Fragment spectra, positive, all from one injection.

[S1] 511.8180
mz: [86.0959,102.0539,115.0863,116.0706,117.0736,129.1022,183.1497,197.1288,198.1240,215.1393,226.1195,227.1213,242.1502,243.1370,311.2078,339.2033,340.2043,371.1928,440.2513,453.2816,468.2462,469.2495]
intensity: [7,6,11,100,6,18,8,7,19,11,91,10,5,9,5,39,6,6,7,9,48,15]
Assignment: Small ions: 116.0706 C5H10NO2+, 115.0863 C5H11N2O+, 102.0539 C4H8NO2+, 86.0959 C5H12N+. Elutes at 3.7 min.

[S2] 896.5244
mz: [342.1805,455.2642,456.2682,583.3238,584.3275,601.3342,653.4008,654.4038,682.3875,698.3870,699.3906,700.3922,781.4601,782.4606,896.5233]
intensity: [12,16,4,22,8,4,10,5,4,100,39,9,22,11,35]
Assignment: Tentative composition C45H70N9O10+. Confidence 0.56. Elutes at 4.0 min.

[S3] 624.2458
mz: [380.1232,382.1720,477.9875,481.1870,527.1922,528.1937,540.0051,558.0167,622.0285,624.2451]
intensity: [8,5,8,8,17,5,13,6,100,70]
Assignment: C29H39N5NaO7S+; most likely C29H39N5O7S as [M+Na]+. No structure assigned. Some main peaks are unassigned, so the spectrum may be mixed. Elutes at 4.0 min.

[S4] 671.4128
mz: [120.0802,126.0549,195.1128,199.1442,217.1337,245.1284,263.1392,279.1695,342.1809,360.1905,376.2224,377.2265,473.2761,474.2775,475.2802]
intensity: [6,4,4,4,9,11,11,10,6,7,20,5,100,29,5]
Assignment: [M+H]+ of C35H54N6O7; a weak lead is CC(C)CC(NC(=O)C(Cc1ccccc1)NC(=O)C1CCCN1C(=O)C1CCCN1C(=O)C(NC(=O)C(N)C(C)C)C(C)C)C(=O)O or something close to it. Class: Polypeptides. Confidence 0.58. Elutes at 4.1 min.
Annotated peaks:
  m/z 120.0802 C8H10N+
  m/z 126.0549 C6H8NO2+
  m/z 195.1128 C10H15N2O2+
  m/z 199.1442 C10H19N2O2+
  m/z 217.1337 C13H17N2O+
  m/z 245.1284 C14H17N2O2+
  m/z 263.1392 C14H19N2O3+
Structure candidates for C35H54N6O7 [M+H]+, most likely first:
  CC(C)CC(NC(=O)C(Cc1ccccc1)NC(=O)C1CCCN1C(=O)C1CCCN1C(=O)C(NC(=O)C(N)C(C)C)C(C)C)C(=O)O, p=0.58
  CCC(C)C(NC(=O)C(Cc1ccccc1)NC(=O)C1CCCN1C(=O)C1CCCN1C(=O)C(NC(=O)C(N)C(C)C)C(C)C)C(=O)O (in silico), p=0.05
  something else, p=0.37

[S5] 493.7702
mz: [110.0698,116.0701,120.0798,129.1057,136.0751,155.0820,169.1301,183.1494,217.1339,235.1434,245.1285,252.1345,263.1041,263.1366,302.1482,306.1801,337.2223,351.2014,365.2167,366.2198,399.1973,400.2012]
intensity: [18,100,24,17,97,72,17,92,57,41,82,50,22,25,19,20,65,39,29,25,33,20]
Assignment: Small ions: 116.0701 C5H10NO2+. Elutes at 4.2 min.

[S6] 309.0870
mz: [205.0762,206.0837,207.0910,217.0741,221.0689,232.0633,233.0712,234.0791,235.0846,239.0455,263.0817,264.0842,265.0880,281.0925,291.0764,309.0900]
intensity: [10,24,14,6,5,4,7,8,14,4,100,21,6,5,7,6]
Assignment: [M+H]+ of C17H12N2O4, probably Flazin, O=C(O)c1cc2c([nH]c3ccccc32)c(-c2ccc(CO)o2)n1. Class: Harmala alkaloids. Confidence 0.79. Elutes at 4.3 min.
Annotated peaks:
  m/z 205.0762 C14H9N2+
  m/z 207.0910 C14H11N2+
  m/z 233.0712 C15H9N2O+
  m/z 239.0455 C13H7N2O3+
  m/z 263.0817 C16H11N2O2+
  m/z 281.0925 C16H13N2O3+
  m/z 291.0764 C17H11N2O3+
  m/z 309.0900 C17H13N2O4+ (precursor)
Structure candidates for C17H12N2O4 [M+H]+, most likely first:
  Flazin, O=C(O)c1cc2c([nH]c3ccccc32)c(-c2ccc(CO)o2)n1, p=0.79
  something else, p=0.21

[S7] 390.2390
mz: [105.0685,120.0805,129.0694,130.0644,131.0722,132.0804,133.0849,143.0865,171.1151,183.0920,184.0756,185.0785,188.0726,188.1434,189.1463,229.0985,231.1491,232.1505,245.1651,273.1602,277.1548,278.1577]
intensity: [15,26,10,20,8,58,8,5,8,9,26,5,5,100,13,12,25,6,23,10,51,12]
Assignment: Tentative composition C21H32N3O4+. Confidence 0.78. Elutes at 4.3 min.
Annotated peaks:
  m/z 105.0685 C8H9+
  m/z 120.0805 C8H10N+
  m/z 129.0694 C10H9+
  m/z 130.0644 C9H8N+
  m/z 131.0722 C6H11O3+
  m/z 132.0804 C9H10N+
  m/z 143.0865 C11H11+
  m/z 171.1151 C13H15+
  m/z 183.0920 C12H11N2+
  m/z 184.0756 C12H10NO+
  m/z 188.0726 C11H10NO2+
  m/z 188.1434 C13H18N+
  m/z 229.0985 C13H13N2O2+
  m/z 231.1491 C14H19N2O+
  m/z 245.1651 C15H21N2O+
  m/z 273.1602 C16H21N2O2+
  m/z 277.1548 C15H21N2O3+

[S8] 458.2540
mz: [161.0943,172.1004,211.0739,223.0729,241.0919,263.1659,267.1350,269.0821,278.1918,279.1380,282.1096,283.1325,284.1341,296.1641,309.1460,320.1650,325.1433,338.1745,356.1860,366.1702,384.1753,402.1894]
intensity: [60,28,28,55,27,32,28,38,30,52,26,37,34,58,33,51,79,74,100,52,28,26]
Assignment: C26H36NO6+; most likely C26H35NO6 as [M+H]+. No structure assigned. Confidence 0.88. Elutes at 4.7 min.
Annotated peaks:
  m/z 211.0739 C14H11O2+
  m/z 223.0729 C15H11O2+
  m/z 263.1659 C16H23O3+
  m/z 267.1350 C18H19O2+
  m/z 269.0821 C16H13O4+
  m/z 278.1918 C20H24N+
  m/z 279.1380 C19H19O2+
  m/z 283.1325 C18H19O3+
  m/z 296.1641 C19H22NO2+
  m/z 309.1460 C20H21O3+
  m/z 325.1433 C20H21O4+
  m/z 338.1745 C21H24NO3+
  m/z 356.1860 C21H26NO4+
  m/z 402.1894 C22H28NO6+

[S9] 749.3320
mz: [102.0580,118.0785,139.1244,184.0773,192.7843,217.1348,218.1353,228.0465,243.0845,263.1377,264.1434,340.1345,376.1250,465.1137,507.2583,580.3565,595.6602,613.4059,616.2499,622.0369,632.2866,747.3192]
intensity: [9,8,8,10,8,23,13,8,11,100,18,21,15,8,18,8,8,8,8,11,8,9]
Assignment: Small ions: 139.1244 C8H15N2+. Elutes at 4.7 min.

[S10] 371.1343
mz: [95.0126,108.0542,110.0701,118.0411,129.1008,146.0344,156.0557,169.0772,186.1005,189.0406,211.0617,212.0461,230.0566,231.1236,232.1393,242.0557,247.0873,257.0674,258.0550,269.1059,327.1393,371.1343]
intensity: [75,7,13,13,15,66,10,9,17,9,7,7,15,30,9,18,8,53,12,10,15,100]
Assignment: Candidate ion formulas, none certain: C18H19N4O5+, score 0.24. Elutes at 4.8 min.

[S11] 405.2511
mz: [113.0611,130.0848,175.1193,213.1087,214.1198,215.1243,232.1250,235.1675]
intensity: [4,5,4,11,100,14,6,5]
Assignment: [2M+Na]+ of C12H17NO, probably DEET, CCN(CC)C(=O)c1cccc(C)c1. This ion alone may not settle the call. Confidence 0.84. Elutes at 4.9 min.
Annotated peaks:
  m/z 113.0611 C6H9O2+
  m/z 130.0848 C6H12NO2+
  m/z 175.1193 C9H16N2Na+
  m/z 214.1198 C12H17NNaO+

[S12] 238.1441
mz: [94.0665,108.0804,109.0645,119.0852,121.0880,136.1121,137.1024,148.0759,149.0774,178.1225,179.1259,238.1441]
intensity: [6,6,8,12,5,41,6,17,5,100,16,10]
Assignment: C13H20NO3+; most likely C13H19NO3 as [M+H]+. No structure assigned. Confidence 0.82. Elutes at 5.1 min.
Annotated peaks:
  m/z 94.0665 C6H8N+
  m/z 108.0804 C7H10N+
  m/z 109.0645 C7H9O+
  m/z 119.0852 C9H11+
  m/z 136.1121 C9H14N+
  m/z 148.0759 C9H10NO+
  m/z 178.1225 C11H16NO+
  m/z 238.1441 C13H20NO3+ (precursor)

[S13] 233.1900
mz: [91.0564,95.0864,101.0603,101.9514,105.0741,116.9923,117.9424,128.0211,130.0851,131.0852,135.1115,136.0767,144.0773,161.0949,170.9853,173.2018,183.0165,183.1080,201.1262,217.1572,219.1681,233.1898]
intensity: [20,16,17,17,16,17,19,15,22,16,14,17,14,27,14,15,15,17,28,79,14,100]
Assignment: Tentative composition C16H25O+. Some main peaks are unassigned, so the spectrum may be mixed. Elutes at 5.1 min.

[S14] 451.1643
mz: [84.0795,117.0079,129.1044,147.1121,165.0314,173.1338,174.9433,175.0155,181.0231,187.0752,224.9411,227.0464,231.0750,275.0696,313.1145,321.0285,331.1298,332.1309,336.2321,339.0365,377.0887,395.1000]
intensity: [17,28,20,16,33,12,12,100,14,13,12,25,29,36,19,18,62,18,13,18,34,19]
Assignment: Precursor loses C4H8 to 395.1000. Small ions: 84.0795 C5H10N+. Elutes at 5.2 min.

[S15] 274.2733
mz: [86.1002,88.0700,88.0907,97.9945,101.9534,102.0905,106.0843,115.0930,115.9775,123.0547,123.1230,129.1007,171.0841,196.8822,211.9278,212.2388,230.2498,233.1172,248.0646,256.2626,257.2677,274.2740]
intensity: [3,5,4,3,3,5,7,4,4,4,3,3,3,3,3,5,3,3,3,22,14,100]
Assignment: Tentative composition C16H36NO2+. Elutes at 5.3 min.

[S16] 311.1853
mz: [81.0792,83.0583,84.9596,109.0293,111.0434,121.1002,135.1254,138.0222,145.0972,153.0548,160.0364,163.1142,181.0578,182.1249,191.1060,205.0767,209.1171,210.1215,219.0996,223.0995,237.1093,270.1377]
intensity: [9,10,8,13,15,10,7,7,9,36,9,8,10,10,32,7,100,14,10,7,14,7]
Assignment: Tentative composition C17H27O5+. Confidence 0.62. Elutes at 5.6 min.
Annotated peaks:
  m/z 109.0293 C6H5O2+
  m/z 111.0434 C6H7O2+
  m/z 121.1002 C9H13+
  m/z 153.0548 C8H9O3+
  m/z 191.1060 C12H15O2+
  m/z 209.1171 C12H17O3+

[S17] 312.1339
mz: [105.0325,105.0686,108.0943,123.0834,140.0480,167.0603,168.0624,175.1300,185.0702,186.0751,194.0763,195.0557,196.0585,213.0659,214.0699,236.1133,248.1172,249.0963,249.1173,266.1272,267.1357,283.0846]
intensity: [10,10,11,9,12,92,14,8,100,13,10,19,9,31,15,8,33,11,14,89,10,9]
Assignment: Tentatively CC(C)C(NC(=O)c1cc2c(cn1)[nH]c1ccccc12)C(=O)O (C17H17N3O3, [M+H]+). Confidence 0.54. Elutes at 5.7 min.
Annotated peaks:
  m/z 105.0325 C7H5O+
  m/z 105.0686 C8H9+
  m/z 140.0480 C10H6N+
  m/z 167.0603 C11H7N2+
  m/z 185.0702 C11H9N2O+
  m/z 195.0557 C12H7N2O+
  m/z 213.0659 C12H9N2O2+
  m/z 248.1172 C16H14N3+
  m/z 266.1272 C16H16N3O+
Structure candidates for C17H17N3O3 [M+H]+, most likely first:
  CC(C)C(NC(=O)c1cc2c(cn1)[nH]c1ccccc12)C(=O)O, p=0.54
  CC(C)C(NC(=O)c1nccc2c1[nH]c1ccccc12)C(=O)O (in silico), p=0.05
  something else, p=0.41

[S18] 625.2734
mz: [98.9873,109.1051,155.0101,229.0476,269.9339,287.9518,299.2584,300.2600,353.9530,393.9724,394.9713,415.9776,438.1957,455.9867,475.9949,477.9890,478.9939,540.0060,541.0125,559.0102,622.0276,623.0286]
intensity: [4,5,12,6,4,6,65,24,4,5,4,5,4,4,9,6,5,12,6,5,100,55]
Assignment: C24H51O14P2+; most likely C24H50O14P2 as [M+H]+. No structure assigned. Some main peaks are unassigned, so the spectrum may be mixed. Elutes at 6.0 min.

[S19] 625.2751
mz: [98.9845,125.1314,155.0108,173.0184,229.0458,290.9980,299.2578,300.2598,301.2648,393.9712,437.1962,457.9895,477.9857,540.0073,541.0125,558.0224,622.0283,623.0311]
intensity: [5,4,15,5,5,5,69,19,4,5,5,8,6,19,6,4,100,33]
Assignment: C24H51O14P2+; most likely C24H50O14P2 as [M+H]+. No structure assigned. Some main peaks are unassigned, so the spectrum may be mixed. Elutes at 6.0 min.

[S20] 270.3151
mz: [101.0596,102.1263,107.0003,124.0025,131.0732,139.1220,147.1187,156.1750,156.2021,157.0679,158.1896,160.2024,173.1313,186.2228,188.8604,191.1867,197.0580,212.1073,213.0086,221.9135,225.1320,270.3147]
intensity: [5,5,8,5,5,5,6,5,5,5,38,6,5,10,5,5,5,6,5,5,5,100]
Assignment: Tentative composition C18H40N+. Elutes at 6.1 min.

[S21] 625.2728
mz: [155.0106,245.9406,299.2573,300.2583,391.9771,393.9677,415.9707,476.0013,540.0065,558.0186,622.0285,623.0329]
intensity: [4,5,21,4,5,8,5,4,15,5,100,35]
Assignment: Tentative composition C24H51O14P2+. This scan alone may not settle the call. Some main peaks are unassigned, so the spectrum may be mixed. Elutes at 6.1 min.

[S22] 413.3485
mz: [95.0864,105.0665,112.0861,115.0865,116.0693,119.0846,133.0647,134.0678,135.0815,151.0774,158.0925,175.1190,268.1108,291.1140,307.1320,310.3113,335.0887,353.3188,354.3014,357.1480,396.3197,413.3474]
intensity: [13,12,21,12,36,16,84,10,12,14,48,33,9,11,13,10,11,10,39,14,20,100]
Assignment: [M+H]+ of C22H44N4O3; a weak lead is C16:0 N-Acyl Arginine, CCCCCCCCCCCCCCCC(=O)NC(CCCN=C(N)N)C(=O)O or something close to it. Class: Carboxylic acids and derivatives. Confidence 0.50. Elutes at 6.3 min.
Annotated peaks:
  m/z 95.0864 C7H11+
  m/z 105.0665 C3H9N2O2+
  m/z 112.0861 C5H10N3+
  m/z 115.0865 C5H11N2O+
  m/z 119.0846 C9H11+
  m/z 133.0647 C9H9O+
  m/z 135.0815 C9H11O+
  m/z 151.0774 C9H11O2+
  m/z 158.0925 C6H12N3O2+
  m/z 175.1190 C6H15N4O2+
  m/z 310.3113 C20H40NO+
  m/z 353.3188 C21H41N2O2+
  m/z 354.3014 C21H40NO3+
  m/z 396.3197 C22H42N3O3+
  m/z 413.3474 C22H45N4O3+ (precursor)
Structure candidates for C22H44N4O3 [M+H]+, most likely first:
  C16:0 N-Acyl Arginine, CCCCCCCCCCCCCCCC(=O)NC(CCCN=C(N)N)C(=O)O, p=0.50
  something else, p=0.50

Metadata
Source given for the study: environmental samples
Instrument: maXis
Preparation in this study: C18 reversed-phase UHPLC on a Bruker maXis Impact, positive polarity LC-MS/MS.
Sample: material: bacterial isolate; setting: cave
Project: Cave Bacteria Metabolic Profiling
Tags: Cave Bacteria
